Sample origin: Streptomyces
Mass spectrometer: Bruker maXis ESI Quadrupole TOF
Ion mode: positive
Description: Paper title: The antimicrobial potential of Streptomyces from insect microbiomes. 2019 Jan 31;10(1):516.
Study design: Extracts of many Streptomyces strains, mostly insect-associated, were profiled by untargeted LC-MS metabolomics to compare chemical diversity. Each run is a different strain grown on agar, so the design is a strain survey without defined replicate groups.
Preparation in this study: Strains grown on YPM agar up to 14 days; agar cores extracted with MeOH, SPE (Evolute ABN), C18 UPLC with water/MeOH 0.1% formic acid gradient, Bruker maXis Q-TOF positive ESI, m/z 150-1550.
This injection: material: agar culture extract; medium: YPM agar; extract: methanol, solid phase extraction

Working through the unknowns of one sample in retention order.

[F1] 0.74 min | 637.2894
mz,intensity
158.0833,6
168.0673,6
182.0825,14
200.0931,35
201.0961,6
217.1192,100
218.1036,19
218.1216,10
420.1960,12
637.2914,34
Tentatively Glucoallosamidin A, COCC1OC(OC2C(CO)OC(OC3C(O)C4N=C(N(C)C)OC4C3CO)C(NC(C)=O)C2O)C(NC(C)=O)C(O)C1O or a related isomer (C26H44N4O14, [M+H]+). Class: Organooxygen compounds.
Structure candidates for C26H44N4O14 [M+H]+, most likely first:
Glucoallosamidin A, COCC1OC(OC2C(CO)OC(OC3C(O)C4N=C(N(C)C)OC4C3CO)C(NC(C)=O)C2O)C(NC(C)=O)C(O)C1O 0.26
CC(=O)NC1C(OC2C(O)C3N=C(N(C)C)OC3C2CO)OC(CO)C(OC2OC(C)(CO)C(O)C(O)C2NC(C)=O)C1O 0.23
something else 0.51
Fragment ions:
158.0833 C7H12NO3+
168.0673 C8H10NO3+
182.0825 C9H12NO3+
200.0931 C9H14NO4+
217.1192 C9H17N2O4+
218.1036 C9H16NO5+
637.2914 C26H45N4O14+ precursor

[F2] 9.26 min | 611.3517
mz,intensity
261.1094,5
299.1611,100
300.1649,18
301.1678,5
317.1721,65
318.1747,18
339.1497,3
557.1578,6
Best ion formula, uncertain: C28H60NaO8S2+.

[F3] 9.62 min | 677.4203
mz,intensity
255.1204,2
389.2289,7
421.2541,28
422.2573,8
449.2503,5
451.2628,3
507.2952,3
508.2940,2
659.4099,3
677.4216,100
Best ion formula, uncertain: C36H62NaO10+.
Fragment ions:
421.2541 C22H38NaO6+
451.2628 C23H40NaO7+
659.4099 C36H60NaO9+ (H2O lost)
677.4216 C36H62NaO10+ precursor

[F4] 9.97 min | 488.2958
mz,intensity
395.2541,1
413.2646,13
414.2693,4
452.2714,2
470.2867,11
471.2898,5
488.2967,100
Likely glycocholic acid, CC(CCC(=O)NCC(=O)O)C1CCC2C3C(O)CC4CC(O)CCC4(C)C3CC(O)C12C or a close isomer (C26H43NO6, [M+Na]+). Class: Steroids and steroid derivatives.
Structure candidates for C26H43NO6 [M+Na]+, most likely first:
glycocholic acid, CC(CCC(=O)NCC(=O)O)C1CCC2C3C(O)CC4CC(O)CCC4(C)C3CC(O)C12C 0.39
CC(CCC(=O)NCC(=O)O)C1CCC2C3CC(O)C4CC(O)CCC4(C)C3CC(O)C12C 0.11
CC(CCC(=O)NCC(=O)O)C1CCC2C3(O)CCC4CC(O)CCC4(C)C3CC(O)C12C 0.05
something else 0.45
Fragment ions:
395.2541 C24H36NaO3+ (C2H7NO3 lost)
413.2646 C24H38NaO4+ (C2H5NO2 lost)
470.2867 C26H41NNaO5+ (H2O lost)
488.2967 C26H43NNaO6+ precursor

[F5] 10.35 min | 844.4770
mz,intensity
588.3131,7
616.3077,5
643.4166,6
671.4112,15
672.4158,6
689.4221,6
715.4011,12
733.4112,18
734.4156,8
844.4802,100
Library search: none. No confident formula.

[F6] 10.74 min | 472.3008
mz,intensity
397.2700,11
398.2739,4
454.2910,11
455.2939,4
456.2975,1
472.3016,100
[M+Na]+ of C26H43NO5; best candidate, uncertain: glycodeoxycholic acid, CC(CCC(=O)NCC(=O)O)C1CCC2C3CCC4CC(O)CCC4(C)C3CC(O)C12C. Class: Steroids and steroid derivatives.
Structure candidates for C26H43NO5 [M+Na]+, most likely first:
glycodeoxycholic acid, CC(CCC(=O)NCC(=O)O)C1CCC2C3CCC4CC(O)CCC4(C)C3CC(O)C12C 0.68
Glycoursodeoxycholic acid, CC(CCC(=O)NCC(=O)O)C1CCC2C3C(O)CC4CC(O)CCC4(C)C3CCC12C 0.04
Glycohyodeoxycholic acid, CC(CCC(=O)NCC(=O)O)C1CCC2C3CC(O)C4CC(O)CCC4(C)C3CCC12C 0.04
something else 0.24
Fragment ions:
397.2700 C24H38NaO3+ (C2H5NO2 lost)
454.2910 C26H41NNaO4+ (H2O lost)
472.3016 C26H43NNaO5+ precursor

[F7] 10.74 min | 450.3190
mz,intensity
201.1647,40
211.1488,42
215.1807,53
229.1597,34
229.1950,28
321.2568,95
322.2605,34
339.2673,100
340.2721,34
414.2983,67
[M+H]+ of C26H43NO5, probably Glycoursodeoxycholic acid, CC(CCC(=O)NCC(=O)O)C1CCC2C3C(O)CC4CC(O)CCC4(C)C3CCC12C. Class: Steroids and steroid derivatives.
Structure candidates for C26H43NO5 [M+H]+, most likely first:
Glycoursodeoxycholic acid, CC(CCC(=O)NCC(=O)O)C1CCC2C3C(O)CC4CC(O)CCC4(C)C3CCC12C 0.80
glycodeoxycholic acid, CC(CCC(=O)NCC(=O)O)C1CCC2C3CCC4CC(O)CCC4(C)C3CC(O)C12C 0.03
something else 0.17
Fragment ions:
201.1647 C15H21+
211.1488 C16H19+
215.1807 C16H23+
229.1597 C16H21O+
229.1950 C17H25+
321.2568 C24H33+
339.2673 C24H35O+
414.2983 C26H40NO3+ (2 H2O lost)

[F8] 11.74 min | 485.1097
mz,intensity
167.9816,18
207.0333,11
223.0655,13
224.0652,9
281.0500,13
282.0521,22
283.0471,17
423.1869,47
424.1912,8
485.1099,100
Best ion formula, uncertain: C23H21F3N2NaO3S+. Another ion of the same compound would help confirm this.
Fragment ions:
224.0652 C10H10F3NNa+
485.1099 C23H21F3N2NaO3S+ precursor
